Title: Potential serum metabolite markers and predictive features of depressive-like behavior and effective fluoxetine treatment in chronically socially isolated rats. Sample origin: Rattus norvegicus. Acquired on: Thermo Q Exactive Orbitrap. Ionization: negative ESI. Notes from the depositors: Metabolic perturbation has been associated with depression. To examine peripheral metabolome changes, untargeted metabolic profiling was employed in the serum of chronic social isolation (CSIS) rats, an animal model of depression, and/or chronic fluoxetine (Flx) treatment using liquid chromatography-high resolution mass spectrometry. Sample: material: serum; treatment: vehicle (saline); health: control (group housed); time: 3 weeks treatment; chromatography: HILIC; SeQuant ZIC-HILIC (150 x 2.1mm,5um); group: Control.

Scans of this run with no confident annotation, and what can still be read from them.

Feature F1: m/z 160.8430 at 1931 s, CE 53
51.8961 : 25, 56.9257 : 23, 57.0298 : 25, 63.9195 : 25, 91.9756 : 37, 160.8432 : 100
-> Reads as inorganic or metal-containing ion. Confidence 0.65.

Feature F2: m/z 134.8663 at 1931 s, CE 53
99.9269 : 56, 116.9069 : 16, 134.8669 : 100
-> Reads as inorganic or metal-containing ion. A better scan would help confirm this. Confidence 0.78. The spectrum may be mixed.

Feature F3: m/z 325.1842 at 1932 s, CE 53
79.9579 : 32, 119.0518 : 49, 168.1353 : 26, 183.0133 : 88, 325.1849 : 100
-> C18H29O3S-; most likely C18H30O3S as [M-H]-. No structure assigned. Class: Benzene and substituted derivatives. Confidence 0.77.
Chance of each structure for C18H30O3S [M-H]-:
  2-dodecylbenzenesulfonic acid, CCCCCCCCCCCCc1ccccc1S(=O)(=O)O 0.30
  4-dodecan-3-ylbenzenesulfonic acid, CCCCCCCCCC(CC)c1ccc(S(=O)(=O)O)cc1 0.13
  Dodecylbenzenesulfonic acid, CCCCCCCCCCCCc1ccc(S(=O)(=O)O)cc1 0.04
  something else 0.53
Peak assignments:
  m/z 325.1849 C18H29O3S- precursor
  m/z 183.0133 C8H7O3S- (C10H22 lost)

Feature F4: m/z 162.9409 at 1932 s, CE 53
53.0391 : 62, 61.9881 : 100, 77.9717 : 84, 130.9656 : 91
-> Reads as inorganic or metal-containing ion. Confidence 0.65. The spectrum may be mixed.

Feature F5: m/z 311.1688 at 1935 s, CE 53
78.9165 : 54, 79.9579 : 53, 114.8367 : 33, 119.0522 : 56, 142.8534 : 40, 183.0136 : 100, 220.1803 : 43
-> [M-H]- of C17H28O3S; a weak lead is C11-LAS, CCCCCCC(CCCC)c1ccc(S(=O)(=O)O)cc1 or something close to it.

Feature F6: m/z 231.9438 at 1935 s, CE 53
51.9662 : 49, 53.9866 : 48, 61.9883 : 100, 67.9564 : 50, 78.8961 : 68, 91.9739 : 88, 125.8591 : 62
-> Reads as inorganic or metal-containing ion. Confidence 0.65.

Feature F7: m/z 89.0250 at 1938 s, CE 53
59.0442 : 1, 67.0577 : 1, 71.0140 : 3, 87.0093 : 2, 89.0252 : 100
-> C3H5O3-; most likely C3H6O3 as [M-H]-. No structure assigned.

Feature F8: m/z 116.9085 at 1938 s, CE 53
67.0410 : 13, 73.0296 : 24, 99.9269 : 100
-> Reads as inorganic or metal-containing ion. A better scan would help confirm this. Confidence 0.78. The spectrum may be mixed.

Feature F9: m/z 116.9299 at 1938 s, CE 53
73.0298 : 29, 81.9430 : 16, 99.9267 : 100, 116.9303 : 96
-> Reads as inorganic or metal-containing ion. A better scan would help confirm this. Confidence 0.78. The spectrum may be mixed.

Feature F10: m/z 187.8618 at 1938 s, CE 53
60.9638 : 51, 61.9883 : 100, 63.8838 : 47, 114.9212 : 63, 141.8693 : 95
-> Reads as inorganic or metal-containing ion. Confidence 0.65.

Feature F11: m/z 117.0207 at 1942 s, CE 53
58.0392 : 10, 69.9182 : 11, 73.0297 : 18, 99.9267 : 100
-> Reads as inorganic or metal-containing ion. Confidence 0.65. The spectrum may be mixed.

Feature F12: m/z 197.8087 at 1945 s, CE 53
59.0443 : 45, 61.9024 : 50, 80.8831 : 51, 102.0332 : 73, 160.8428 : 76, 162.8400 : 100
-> Reads as inorganic or metal-containing ion. Confidence 0.65.

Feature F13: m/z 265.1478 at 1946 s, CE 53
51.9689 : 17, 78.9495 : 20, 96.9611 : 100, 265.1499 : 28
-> C12H25O4S-; most likely C12H26O4S as [M-H]-. No structure assigned. Confidence 0.77.
Chance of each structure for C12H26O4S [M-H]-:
  Dodecyl sulfate, CCCCCCCCCCCCOS(=O)(=O)O 0.30
  dodecan-4-yl hydrogen sulfate, CCCCCCCCC(CCC)OS(=O)(=O)O 0.03
  dodecan-5-yl hydrogen sulfate, CCCCCCCC(CCCC)OS(=O)(=O)O 0.03
  something else 0.64
Peak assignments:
  m/z 265.1499 C12H25O4S- precursor
  m/z 96.9611 HO4S- (C12H24 lost)

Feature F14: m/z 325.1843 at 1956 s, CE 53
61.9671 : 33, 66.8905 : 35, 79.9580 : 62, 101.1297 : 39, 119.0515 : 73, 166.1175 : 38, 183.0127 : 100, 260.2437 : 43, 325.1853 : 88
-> Tentative composition C18H29O3S-. Confidence 0.62.
Chance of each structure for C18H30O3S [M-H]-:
  2-dodecylbenzenesulfonic acid, CCCCCCCCCCCCc1ccccc1S(=O)(=O)O 0.30
  Dodecylbenzenesulfonic acid, CCCCCCCCCCCCc1ccc(S(=O)(=O)O)cc1 0.03
  something else 0.67
Peak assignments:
  m/z 325.1853 C18H29O3S- precursor
  m/z 183.0127 C8H7O3S- (C10H22 lost)
  m/z 119.0515 C8H7O-

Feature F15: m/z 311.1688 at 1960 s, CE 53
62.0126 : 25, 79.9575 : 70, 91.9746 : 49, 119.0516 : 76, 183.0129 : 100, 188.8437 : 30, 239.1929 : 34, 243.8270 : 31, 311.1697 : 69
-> C17H27O3S-; most likely C17H28O3S as [M-H]-. No structure assigned. Confidence 0.71.
Chance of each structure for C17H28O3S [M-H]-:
  4-undecan-3-ylbenzenesulfonic acid, CCCCCCCCC(CC)c1ccc(S(=O)(=O)O)cc1 0.06
  4-undecylbenzenesulfonic acid, CCCCCCCCCCCc1ccc(S(=O)(=O)O)cc1 0.04
  4-undecan-6-ylbenzenesulfonic acid, CCCCCC(CCCCC)c1ccc(S(=O)(=O)O)cc1 0.03
  4-undecan-4-ylbenzenesulfonic acid, CCCCCCCC(CCC)c1ccc(S(=O)(=O)O)cc1 (in silico) 0.03
  something else 0.84
Peak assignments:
  m/z 311.1697 C17H27O3S- precursor
  m/z 183.0129 C8H7O3S- (C9H20 lost)
  m/z 119.0516 C8H7O- (C9H20O2S lost)

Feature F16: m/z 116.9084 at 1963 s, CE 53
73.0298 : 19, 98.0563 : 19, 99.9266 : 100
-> Reads as inorganic or metal-containing ion. A better scan would help confirm this. Confidence 0.78. The spectrum may be mixed.
